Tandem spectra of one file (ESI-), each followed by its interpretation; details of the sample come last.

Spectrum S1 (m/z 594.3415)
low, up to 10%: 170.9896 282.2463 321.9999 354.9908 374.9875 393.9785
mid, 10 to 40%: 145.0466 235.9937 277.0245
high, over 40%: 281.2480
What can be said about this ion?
Tentatively the lipid PE 22:1 (C27H52NO8P, [M+HCOO]-). Eluted at 313 s. Collision energy 40.
Peak assignments: 281.2480 C18H33O2-

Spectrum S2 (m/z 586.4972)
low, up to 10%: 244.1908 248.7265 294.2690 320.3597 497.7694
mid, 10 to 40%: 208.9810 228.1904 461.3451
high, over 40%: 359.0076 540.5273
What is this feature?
The ion is C35H69ClNO3-. Another ion of the same compound would help confirm this. Much of the strong signal is not assigned to this ion. Eluted at 808 s. Collision energy 20.

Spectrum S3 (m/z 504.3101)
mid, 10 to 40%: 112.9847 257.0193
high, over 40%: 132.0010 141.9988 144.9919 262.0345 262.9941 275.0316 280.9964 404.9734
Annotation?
Best ion formula, uncertain: C25H47NO7P-. Much of the strong signal is not assigned to this ion. Eluted at 261 s. Collision energy 40.

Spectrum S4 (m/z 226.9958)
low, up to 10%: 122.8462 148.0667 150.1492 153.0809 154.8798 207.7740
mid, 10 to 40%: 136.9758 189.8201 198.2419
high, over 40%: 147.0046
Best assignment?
Ion C8H7N2O2S2-, likely [M-H]- of C8H8N2O2S2; structure open. Eluted at 610 s. Collision energy 40.

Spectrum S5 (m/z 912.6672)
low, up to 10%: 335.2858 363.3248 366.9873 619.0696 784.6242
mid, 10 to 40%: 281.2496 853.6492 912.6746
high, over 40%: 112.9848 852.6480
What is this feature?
Tentatively the lipid PC 42:3 (C50H94NO8P, [M+HCOO]-). This scan alone may not settle the call. Eluted at 910 s. Collision energy 20.
Peak assignments: 363.3248 C24H43O2- | 852.6480 C49H91NO8P- (loss of C2H4O2) | 912.6746 precursor

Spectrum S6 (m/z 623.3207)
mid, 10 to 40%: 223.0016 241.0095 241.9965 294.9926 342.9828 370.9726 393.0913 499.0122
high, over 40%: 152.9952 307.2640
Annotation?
Tentatively the lipid LPI 20:2 (C29H53O12P, [M-H]-). Eluted at 298 s. Collision energy 40.

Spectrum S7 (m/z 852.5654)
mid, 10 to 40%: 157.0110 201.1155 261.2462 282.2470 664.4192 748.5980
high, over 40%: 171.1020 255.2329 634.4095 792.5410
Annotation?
Best ion formula, uncertain: C47H81NO10P-. What was isolated is the M+2 isotope of that ion. Eluted at 699 s. Collision energy 20.

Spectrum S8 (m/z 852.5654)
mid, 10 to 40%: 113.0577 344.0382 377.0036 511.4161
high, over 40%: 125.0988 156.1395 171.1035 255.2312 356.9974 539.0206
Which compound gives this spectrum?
Best ion formula, uncertain: C47H81NO10P-. What was isolated is the M+2 isotope of that ion. Eluted at 699 s. Collision energy 40.

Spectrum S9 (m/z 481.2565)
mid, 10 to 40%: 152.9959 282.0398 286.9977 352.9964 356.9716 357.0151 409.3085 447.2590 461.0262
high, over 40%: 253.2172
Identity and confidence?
Best ion formula, uncertain: C22H42O9P-. Much of the strong signal is not assigned to this ion. The spectrum may be mixed. Eluted at 228 s. Collision energy 20.

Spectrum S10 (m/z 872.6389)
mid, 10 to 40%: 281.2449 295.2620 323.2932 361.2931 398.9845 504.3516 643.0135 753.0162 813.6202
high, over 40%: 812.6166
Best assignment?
Best ion formula, uncertain: C48H91NO10P-. Eluted at 887 s. Collision energy 20.
Peak assignments: 812.6166 C46H87NO8P- (loss of C2H4O2)

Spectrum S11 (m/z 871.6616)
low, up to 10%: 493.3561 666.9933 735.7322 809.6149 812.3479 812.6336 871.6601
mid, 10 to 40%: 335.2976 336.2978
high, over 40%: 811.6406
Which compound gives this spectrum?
Probably PC O-40:3, C48H92NO7P, as [M+HCOO]-. What was isolated is the M+1 isotope of that ion. Eluted at 907 s. Collision energy 20.

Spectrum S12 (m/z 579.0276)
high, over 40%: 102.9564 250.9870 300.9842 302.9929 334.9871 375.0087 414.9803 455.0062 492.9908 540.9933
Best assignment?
Best ion formula, uncertain: C15H21N2O18P2-. Eluted at 216 s. Collision energy 20.
Peak assignments: 250.9870 C7H9O6P2- | 300.9842 C2H11N2O11P2- | 302.9929 C9H9N2O6P2- | 414.9803 C13H8N2O12P-

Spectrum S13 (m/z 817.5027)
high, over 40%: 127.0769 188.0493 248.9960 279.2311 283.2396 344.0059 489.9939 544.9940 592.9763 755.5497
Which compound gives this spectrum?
Best ion formula, uncertain: C46H74O10P-. This scan alone may not settle the call. The spectrum may be mixed. Eluted at 617 s. Collision energy 40.

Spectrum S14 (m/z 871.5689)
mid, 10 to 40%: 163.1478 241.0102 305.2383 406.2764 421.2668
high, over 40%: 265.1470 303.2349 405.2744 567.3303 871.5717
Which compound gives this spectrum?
Best ion formula, uncertain: C47H84O12P-. Eluted at 778 s. Collision energy 40.

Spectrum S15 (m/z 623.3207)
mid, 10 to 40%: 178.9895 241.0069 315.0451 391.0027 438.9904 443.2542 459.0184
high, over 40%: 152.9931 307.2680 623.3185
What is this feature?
Best ion formula, uncertain: C29H52O12P-. Eluted at 310 s. Collision energy 20.

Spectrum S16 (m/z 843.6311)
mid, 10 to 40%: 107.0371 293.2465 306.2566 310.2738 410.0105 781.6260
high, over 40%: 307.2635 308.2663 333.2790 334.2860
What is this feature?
Best ion formula, uncertain: C47H89NO9P-. What was isolated is the M+1 isotope of that ion. Eluted at 856 s. Collision energy 40.

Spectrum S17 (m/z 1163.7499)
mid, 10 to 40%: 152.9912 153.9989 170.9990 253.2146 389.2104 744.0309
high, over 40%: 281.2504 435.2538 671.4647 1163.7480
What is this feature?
Best ion formula, uncertain: C61H113O16P2-. Eluted at 914 s. Collision energy 40.

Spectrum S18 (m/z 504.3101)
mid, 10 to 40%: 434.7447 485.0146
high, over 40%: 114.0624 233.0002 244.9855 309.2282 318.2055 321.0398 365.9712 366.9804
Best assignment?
Best ion formula, uncertain: C25H47NO7P-. This scan alone may not settle the call. Much of the strong signal is not assigned to this ion. Eluted at 261 s. Collision energy 20.

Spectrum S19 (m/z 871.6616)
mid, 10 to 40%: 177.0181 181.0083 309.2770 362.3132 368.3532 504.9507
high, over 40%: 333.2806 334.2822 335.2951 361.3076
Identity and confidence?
Best ion formula, uncertain: C49H93NO9P-. What was isolated is the M+1 isotope of that ion. Eluted at 920 s. Collision energy 40.

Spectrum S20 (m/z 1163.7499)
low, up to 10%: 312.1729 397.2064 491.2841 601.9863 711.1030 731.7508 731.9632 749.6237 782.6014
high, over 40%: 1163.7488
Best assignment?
Best ion formula, uncertain: C61H113O16P2-. This scan alone may not settle the call. Eluted at 914 s. Collision energy 20.

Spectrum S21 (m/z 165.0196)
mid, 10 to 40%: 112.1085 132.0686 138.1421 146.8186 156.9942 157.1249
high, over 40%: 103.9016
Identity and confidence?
Best ion formula, uncertain: C8H5O4-. Much of the strong signal is not assigned to this ion. Eluted at 899 s. Collision energy 40.

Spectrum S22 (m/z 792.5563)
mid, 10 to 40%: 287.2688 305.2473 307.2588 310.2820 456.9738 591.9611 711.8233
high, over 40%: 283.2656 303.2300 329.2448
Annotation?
The ion is C45H79NO8P-. This scan alone may not settle the call. Eluted at 802 s. Collision energy 40.

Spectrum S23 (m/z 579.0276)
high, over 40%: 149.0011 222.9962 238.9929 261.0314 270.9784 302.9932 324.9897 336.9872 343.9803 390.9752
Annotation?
[M-H]- of C15H22N2O18P2; a weak lead is Uridine 5'-diphosphoglucuronic acid, O=C(O)C1OC(OP(=O)(O)OP(=O)(O)OCC2OC(n3ccc(=O)[nH]c3=O)C(O)C2O)C(O)C(O)C1O or something close to it. Eluted at 217 s. Collision energy 40.
Peak assignments: 149.0011 C4H6O4P- | 261.0314 C13H10O4P- | 302.9932 C9H9N2O6P2- | 336.9872 C10H11O9P2- | 343.9803 C11H7NO10P-
Structure candidates for C15H22N2O18P2 [M-H]-, most likely first: Uridine 5'-diphosphoglucuronic acid, O=C(O)C1OC(OP(=O)(O)OP(=O)(O)OCC2OC(n3ccc(=O)[nH]c3=O)C(O)C2O)C(O)C(O)C1O, p=32% | something else, p=68%

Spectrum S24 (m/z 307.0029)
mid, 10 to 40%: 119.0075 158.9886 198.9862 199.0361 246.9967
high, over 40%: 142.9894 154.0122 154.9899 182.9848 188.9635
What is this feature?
No annotation. Eluted at 555 s. Collision energy 20.

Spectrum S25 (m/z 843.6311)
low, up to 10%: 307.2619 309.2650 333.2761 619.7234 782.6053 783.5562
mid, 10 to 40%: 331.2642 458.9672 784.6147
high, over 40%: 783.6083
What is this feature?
Best ion formula, uncertain: C47H89NO9P-. What was isolated is the M+1 isotope of that ion. Eluted at 856 s. Collision energy 20.

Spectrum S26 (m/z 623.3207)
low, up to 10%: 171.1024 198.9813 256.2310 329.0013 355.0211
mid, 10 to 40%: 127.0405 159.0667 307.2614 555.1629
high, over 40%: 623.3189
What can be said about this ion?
Best ion formula, uncertain: C29H52O12P-. This scan alone may not settle the call. Eluted at 298 s. Collision energy 20.

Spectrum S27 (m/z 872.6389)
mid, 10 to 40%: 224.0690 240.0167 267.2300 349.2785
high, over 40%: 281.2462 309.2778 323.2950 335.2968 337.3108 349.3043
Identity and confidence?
Best ion formula, uncertain: C48H91NO10P-. This scan alone may not settle the call. Eluted at 887 s. Collision energy 40.

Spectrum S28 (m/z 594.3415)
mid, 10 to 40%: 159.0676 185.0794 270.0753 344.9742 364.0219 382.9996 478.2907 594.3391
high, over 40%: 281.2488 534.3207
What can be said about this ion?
Best ion formula, uncertain: C28H53NO10P-. Eluted at 313 s. Collision energy 20.

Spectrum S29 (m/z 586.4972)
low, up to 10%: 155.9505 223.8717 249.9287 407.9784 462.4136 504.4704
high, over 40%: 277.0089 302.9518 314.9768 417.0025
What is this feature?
The ion is C35H69ClNO3-. Another ion of the same compound would help confirm this. Much of the strong signal is not assigned to this ion. Eluted at 821 s. Collision energy 40.

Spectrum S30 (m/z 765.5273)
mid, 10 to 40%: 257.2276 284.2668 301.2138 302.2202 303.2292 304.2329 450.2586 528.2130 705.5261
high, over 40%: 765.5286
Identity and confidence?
The ion is C43H75NO8P-. What was isolated is the M+1 isotope of that ion. Eluted at 759 s. Collision energy 20.

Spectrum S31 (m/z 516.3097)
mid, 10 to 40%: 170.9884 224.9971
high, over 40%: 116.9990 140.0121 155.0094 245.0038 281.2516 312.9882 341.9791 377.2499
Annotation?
Best ion formula, uncertain: C26H47NO7P-. This scan alone may not settle the call. Eluted at 335 s. Collision energy 40.

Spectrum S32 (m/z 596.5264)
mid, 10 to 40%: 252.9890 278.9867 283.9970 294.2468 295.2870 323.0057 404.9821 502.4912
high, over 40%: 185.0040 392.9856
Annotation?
Best ion formula, uncertain: C36H70NO5-. Much of the strong signal is not assigned to this ion. Eluted at 922 s. Collision energy 40.

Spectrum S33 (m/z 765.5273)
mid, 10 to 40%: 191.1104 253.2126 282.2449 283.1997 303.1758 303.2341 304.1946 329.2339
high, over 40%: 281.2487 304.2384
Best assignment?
The ion is C43H75NO8P-. What was isolated is the M+1 isotope of that ion. Eluted at 746 s. Collision energy 40.

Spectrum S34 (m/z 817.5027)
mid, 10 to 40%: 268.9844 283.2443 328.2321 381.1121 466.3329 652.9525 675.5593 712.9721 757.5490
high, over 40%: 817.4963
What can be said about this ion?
Best ion formula, uncertain: C46H74O10P-. The spectrum may be mixed. Eluted at 617 s. Collision energy 20.

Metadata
Instrument: Agilent 6560 Ion Mobility
Run type: pooled QC
Method: negative mode, DDA, reversed phase lipidomics
Run details: material: Kidney; chromatography: Reversed phase; Thermo Hypersil GOLD aQ (100 x 2.1mm,1.9um)
Dataset: Hypertonic stress promotes intracellular lipid accumulation via glutamine anaplerosis
Accession: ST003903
